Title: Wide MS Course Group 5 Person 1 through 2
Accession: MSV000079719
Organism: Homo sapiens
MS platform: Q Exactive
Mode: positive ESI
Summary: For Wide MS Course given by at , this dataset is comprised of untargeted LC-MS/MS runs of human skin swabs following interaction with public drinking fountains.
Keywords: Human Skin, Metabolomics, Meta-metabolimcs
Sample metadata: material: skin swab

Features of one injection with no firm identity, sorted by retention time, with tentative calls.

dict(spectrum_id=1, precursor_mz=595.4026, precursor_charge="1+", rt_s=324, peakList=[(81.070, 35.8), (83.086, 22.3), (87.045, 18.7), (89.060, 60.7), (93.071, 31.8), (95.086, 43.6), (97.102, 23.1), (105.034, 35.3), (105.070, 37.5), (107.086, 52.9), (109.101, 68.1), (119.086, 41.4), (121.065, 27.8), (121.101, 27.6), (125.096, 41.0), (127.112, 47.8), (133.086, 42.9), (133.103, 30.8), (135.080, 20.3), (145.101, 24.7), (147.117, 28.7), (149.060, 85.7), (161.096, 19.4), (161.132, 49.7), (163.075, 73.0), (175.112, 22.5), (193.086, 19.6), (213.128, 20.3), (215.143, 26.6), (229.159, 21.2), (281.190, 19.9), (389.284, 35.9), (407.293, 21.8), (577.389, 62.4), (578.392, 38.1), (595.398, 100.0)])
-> By mass alone: 161.132 C12H17+, 147.117 C11H15+, 145.101 C11H13+, 127.112 C8H15O+, 121.065 C8H9O+, 119.086 C9H11+, 109.101 C8H13+, 107.086 C8H11+, 105.070 C8H9+, 97.102 C7H13+, 95.086 C7H11+, 89.060 C4H9O2+, 87.045 C4H7O2+, 83.086 C6H11+, 81.070 C6H9+. Formula: undetermined. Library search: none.

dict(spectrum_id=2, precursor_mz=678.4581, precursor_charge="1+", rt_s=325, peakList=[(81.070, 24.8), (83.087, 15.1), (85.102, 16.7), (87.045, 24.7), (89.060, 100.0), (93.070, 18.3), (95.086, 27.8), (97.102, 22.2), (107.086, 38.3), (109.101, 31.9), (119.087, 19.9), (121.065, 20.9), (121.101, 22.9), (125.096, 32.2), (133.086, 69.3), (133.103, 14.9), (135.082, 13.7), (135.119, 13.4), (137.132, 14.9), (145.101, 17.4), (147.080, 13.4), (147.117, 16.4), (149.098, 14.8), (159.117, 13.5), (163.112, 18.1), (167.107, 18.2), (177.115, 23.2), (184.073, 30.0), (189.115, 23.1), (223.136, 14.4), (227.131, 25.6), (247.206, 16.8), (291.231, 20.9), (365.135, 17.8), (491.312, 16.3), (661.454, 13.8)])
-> Formula candidates: C38H64NO9+ 0.70. Under C38H64NO9+: fragment formulas: 291.231 C19H31O2+, 247.206 C17H27O+, 167.107 C10H15O2+, 163.112 C11H15O+, 159.117 C12H15+, 147.117 C11H15+, 147.080 C10H11O+, 145.101 C11H13+, 137.132 C10H17+, 121.065 C8H9O+, 109.101 C8H13+, 107.086 C8H11+, 97.102 C7H13+, 95.086 C7H11+, 93.070 C7H9+, 87.045 C4H7O2+, 85.102 C6H13+, 81.070 C6H9+. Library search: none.

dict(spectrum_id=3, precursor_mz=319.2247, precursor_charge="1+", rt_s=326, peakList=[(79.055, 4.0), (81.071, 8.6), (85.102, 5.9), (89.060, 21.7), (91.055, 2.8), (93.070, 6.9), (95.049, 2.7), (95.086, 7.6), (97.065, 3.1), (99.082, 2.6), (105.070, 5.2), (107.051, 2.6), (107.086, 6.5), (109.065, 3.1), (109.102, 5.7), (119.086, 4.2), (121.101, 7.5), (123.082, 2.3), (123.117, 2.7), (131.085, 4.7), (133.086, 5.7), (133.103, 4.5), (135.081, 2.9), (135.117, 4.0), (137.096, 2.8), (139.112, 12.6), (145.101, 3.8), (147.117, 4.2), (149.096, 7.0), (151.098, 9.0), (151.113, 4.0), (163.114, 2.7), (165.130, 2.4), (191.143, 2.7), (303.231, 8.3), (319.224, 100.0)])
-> Best ion formula, uncertain: C18H32NaO3+.
Peak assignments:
319.224 precursor
191.143 C13H19O+
149.096 C10H13O+
147.117 C11H15+
145.101 C11H13+
139.112 C9H15O+
137.096 C9H13O+
135.117 C10H15+
131.085 C10H11+
123.117 C9H15+
119.086 C9H11+
109.102 C8H13+
109.065 C7H9O+
107.086 C8H11+
105.070 C8H9+
97.065 C6H9O+
95.086 C7H11+
95.049 C6H7O+
93.070 C7H9+
91.055 C7H7+
85.102 C6H13+
81.071 C6H9+
79.055 C6H7+

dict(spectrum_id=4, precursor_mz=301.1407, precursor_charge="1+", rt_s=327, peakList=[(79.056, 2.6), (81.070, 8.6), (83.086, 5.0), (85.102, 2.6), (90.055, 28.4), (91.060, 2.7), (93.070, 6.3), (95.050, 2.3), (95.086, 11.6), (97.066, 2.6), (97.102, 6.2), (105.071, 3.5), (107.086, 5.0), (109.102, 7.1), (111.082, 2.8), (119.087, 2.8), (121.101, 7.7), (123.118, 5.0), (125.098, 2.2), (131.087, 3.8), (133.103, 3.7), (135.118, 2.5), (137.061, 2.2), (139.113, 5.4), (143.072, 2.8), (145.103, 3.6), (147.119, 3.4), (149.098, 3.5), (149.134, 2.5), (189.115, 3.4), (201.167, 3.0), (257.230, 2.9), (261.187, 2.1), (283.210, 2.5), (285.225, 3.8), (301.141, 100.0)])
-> Best ion formula, uncertain: C16H22NaO4+.

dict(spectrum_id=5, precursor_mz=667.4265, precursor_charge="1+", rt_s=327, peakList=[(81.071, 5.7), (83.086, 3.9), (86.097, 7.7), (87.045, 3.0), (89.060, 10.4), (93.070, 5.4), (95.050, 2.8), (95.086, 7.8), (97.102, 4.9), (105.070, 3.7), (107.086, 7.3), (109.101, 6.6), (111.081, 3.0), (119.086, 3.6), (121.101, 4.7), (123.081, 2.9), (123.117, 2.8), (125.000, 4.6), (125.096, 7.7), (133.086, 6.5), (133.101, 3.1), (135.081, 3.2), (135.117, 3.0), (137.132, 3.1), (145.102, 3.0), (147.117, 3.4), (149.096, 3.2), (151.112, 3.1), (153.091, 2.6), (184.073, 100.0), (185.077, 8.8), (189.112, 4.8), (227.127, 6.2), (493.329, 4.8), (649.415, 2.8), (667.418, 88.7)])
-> By mass alone: 109.101 C8H13+, 107.086 C8H11+, 95.086 C7H11+, 93.070 C7H9+, 89.060 C4H9O2+, 86.097 C5H12N+, 81.071 C6H9+. Formula: undetermined. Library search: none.

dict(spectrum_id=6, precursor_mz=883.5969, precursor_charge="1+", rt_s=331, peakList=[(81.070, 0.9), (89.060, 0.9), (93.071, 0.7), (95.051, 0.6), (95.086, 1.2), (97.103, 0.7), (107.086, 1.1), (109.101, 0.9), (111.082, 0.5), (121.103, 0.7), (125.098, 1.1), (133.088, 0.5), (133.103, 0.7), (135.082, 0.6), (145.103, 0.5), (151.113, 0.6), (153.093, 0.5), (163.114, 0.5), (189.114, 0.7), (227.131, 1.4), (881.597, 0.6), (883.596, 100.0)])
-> Best ion formula, uncertain: C43H88NaO16+. Another ion of the same compound would help confirm this.

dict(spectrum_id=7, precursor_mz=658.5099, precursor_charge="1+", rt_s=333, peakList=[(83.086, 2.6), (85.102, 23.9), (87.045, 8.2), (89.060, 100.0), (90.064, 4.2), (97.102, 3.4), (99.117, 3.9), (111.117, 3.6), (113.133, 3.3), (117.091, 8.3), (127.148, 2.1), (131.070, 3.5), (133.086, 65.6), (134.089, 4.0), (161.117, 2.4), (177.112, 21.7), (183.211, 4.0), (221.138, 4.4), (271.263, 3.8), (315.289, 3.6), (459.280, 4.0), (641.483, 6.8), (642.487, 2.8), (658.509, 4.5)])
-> Tentatively C13-Alcohol-10-ethoxylate, CCCCCCCCCCCCCOCCOCCOCCOCCOCCOCCOCCOCCOCCOCCO or a related isomer (C33H68O11, [M+NH4]+).
Structure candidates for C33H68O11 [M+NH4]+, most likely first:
C13-Alcohol-10-ethoxylate, CCCCCCCCCCCCCOCCOCCOCCOCCOCCOCCOCCOCCOCCOCCO 41%
CC(C)CCCCCCCCCCOCCOCCOCCOCCOCCOCCOCCOCCOCCOCCO 5%
none of these 54%
Peak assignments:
658.509 precursor
641.483 C33H69O11+ (NH3 lost)
459.280 C20H43O11+
221.138 C10H21O5+
177.112 C8H17O4+
117.091 C6H13O2+
89.060 C4H9O2+
87.045 C4H7O2+
85.102 C6H13+

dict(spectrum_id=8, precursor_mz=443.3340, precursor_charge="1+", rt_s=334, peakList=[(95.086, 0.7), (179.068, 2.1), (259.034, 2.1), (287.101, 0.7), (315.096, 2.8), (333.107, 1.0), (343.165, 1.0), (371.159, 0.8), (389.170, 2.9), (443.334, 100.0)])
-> Composition C23H48NaO6+; not identified further. Another ion of the same compound would help confirm this.

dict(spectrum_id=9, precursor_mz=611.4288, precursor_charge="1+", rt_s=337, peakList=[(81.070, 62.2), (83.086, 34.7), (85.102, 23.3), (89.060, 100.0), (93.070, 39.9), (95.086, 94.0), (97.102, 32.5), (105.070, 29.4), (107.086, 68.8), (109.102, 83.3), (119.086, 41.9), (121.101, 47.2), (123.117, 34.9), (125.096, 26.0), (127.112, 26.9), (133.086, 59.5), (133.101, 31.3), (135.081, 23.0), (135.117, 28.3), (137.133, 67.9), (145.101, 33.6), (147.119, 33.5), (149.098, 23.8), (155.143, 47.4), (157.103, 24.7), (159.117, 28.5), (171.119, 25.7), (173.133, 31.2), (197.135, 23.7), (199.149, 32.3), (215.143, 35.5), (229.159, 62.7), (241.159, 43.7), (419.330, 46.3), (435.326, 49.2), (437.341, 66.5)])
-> By mass alone: 173.133 C13H17+, 159.117 C12H15+, 155.143 C10H19O+, 145.101 C11H13+, 137.133 C10H17+, 135.117 C10H15+, 127.112 C8H15O+, 123.117 C9H15+, 119.086 C9H11+, 109.102 C8H13+, 107.086 C8H11+, 105.070 C8H9+, 97.102 C7H13+, 95.086 C7H11+, 93.070 C7H9+, 89.060 C4H9O2+, 85.102 C6H13+, 83.086 C6H11+, 81.070 C6H9+. Formula candidates: C33H59N2O8+ 0.10. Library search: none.

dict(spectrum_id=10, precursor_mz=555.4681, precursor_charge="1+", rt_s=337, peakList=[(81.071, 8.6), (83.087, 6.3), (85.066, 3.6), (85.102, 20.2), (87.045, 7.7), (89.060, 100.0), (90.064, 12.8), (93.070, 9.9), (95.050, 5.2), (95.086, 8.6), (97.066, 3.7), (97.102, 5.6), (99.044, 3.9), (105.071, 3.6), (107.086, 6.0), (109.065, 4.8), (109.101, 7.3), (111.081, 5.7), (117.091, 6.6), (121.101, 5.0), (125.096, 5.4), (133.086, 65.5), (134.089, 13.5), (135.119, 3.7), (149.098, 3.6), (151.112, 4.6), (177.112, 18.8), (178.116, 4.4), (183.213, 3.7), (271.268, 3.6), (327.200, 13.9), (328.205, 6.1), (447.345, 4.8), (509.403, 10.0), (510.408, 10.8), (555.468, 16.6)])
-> By mass alone: 117.091 C6H13O2+, 111.081 C7H11O+, 109.101 C8H13+, 107.086 C8H11+, 97.102 C7H13+, 95.086 C7H11+, 95.050 C6H7O+, 93.070 C7H9+, 89.060 C4H9O2+, 87.045 C4H7O2+, 85.102 C6H13+, 81.071 C6H9+. Formula: undetermined. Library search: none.

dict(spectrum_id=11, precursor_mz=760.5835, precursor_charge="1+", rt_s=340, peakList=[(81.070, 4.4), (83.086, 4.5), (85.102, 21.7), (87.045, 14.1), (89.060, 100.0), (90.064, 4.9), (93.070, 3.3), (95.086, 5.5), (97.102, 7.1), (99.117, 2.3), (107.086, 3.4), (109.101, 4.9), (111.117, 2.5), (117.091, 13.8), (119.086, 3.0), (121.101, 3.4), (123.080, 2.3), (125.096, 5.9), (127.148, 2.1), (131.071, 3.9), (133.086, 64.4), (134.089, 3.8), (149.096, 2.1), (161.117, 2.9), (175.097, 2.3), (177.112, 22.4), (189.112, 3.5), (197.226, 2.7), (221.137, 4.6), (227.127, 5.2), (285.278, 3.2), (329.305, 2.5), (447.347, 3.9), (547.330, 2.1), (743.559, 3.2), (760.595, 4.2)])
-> By mass alone: 117.091 C6H13O2+, 97.102 C7H13+, 95.086 C7H11+, 89.060 C4H9O2+, 87.045 C4H7O2+, 85.102 C6H13+. Formula: undetermined. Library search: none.

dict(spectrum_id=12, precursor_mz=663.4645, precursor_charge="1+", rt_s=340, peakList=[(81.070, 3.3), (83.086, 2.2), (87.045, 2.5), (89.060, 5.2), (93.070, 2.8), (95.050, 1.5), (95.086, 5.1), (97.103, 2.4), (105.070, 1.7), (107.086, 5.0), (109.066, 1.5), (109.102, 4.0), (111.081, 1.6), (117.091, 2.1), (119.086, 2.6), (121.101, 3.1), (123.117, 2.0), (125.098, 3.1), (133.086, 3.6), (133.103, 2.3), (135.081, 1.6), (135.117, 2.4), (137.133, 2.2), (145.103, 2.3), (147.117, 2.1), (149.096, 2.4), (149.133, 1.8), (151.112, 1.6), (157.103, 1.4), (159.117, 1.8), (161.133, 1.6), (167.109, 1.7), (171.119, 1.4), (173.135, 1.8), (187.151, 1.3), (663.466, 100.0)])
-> Tentatively C13-Alcohol-10-ethoxylate, CCCCCCCCCCCCCOCCOCCOCCOCCOCCOCCOCCOCCOCCOCCO or a related isomer (C33H68O11, [M+Na]+). Another ion of the same compound would help confirm this.
Peak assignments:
663.466 precursor
161.133 C12H17+
159.117 C12H15+
151.112 C10H15O+
149.133 C11H17+
149.096 C10H13O+
147.117 C11H15+
137.133 C10H17+
135.117 C10H15+
123.117 C9H15+
119.086 C9H11+
117.091 C6H13O2+
111.081 C7H11O+
109.102 C8H13+
107.086 C8H11+
105.070 C8H9+
95.086 C7H11+
95.050 C6H7O+
93.070 C7H9+
89.060 C4H9O2+
83.086 C6H11+
81.070 C6H9+

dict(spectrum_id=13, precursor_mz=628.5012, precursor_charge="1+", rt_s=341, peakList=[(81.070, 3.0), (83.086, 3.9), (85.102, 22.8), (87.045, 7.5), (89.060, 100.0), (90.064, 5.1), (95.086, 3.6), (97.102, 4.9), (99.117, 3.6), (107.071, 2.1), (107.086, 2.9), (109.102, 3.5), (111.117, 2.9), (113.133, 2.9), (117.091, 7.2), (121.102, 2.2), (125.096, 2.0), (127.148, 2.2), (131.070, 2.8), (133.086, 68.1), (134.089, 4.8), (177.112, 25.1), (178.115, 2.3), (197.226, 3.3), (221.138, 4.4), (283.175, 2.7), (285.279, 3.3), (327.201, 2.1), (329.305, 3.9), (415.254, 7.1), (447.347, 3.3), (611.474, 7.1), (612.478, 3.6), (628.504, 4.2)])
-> Tentatively CCCCCCCCCCCCCCOCCOCCOCCOCCOCCOCCOCCOCCOCCO or a related isomer (C32H66O10, [M+NH4]+).
Peak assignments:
628.504 precursor
611.474 C32H67O10+ (NH3 lost)
415.254 C18H39O10+
221.138 C10H21O5+
177.112 C8H17O4+
117.091 C6H13O2+
97.102 C7H13+
89.060 C4H9O2+
87.045 C4H7O2+
85.102 C6H13+

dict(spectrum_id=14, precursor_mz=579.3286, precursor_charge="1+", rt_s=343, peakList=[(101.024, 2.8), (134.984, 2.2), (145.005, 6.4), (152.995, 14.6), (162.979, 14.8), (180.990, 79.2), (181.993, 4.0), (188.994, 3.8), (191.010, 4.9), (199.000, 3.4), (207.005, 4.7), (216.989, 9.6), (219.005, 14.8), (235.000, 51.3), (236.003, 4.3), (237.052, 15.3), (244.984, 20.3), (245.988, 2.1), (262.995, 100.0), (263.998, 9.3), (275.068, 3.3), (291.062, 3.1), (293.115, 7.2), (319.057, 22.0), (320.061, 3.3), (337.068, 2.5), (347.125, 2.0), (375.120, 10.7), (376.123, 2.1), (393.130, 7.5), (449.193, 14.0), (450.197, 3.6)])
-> Best ion formula, uncertain: C28H52O10P+.
Peak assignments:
449.193 C20H34O9P+
393.130 C16H26O9P+
293.115 C12H22O6P+
262.995 C8H8O8P+
244.984 C8H6O7P+
237.052 C8H14O6P+
235.000 C7H8O7P+
219.005 C7H8O6P+
216.989 C7H6O6P+
207.005 C6H8O6P+
191.010 C6H8O5P+
180.990 C4H6O6P+
162.979 C4H4O5P+
152.995 C3H6O5P+
145.005 C5H6O3P+

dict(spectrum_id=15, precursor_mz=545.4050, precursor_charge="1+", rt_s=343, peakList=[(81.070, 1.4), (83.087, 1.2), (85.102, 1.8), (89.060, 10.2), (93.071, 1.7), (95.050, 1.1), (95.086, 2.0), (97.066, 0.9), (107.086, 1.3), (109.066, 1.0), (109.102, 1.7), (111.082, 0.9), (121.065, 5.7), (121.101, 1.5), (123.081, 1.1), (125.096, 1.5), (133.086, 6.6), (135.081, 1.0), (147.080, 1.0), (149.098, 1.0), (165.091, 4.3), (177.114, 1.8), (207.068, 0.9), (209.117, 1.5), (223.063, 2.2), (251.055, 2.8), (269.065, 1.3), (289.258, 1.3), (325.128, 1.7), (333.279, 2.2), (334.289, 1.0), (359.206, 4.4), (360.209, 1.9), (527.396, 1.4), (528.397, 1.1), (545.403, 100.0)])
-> Neutral losses: H2O to 527.396. By mass alone: 121.065 C8H9O+, 109.102 C8H13+, 107.086 C8H11+, 95.086 C7H11+, 95.050 C6H7O+, 89.060 C4H9O2+, 85.102 C6H13+, 81.070 C6H9+. Formula: undetermined. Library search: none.

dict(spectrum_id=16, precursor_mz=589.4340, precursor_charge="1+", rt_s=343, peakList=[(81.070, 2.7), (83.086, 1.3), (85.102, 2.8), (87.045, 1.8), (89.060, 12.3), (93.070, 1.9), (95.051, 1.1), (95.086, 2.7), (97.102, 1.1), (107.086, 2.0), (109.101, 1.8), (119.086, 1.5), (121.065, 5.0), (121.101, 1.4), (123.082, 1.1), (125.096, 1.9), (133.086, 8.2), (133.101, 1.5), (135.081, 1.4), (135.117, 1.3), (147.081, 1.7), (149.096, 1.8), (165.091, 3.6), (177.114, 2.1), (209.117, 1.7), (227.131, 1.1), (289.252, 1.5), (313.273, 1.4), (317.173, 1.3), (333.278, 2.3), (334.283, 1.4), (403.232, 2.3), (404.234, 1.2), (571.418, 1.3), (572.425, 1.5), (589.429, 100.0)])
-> By mass alone: 135.117 C10H15+, 121.065 C8H9O+, 119.086 C9H11+, 109.101 C8H13+, 107.086 C8H11+, 95.086 C7H11+, 93.070 C7H9+, 89.060 C4H9O2+, 87.045 C4H7O2+, 85.102 C6H13+, 83.086 C6H11+, 81.070 C6H9+. Formula: undetermined. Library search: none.
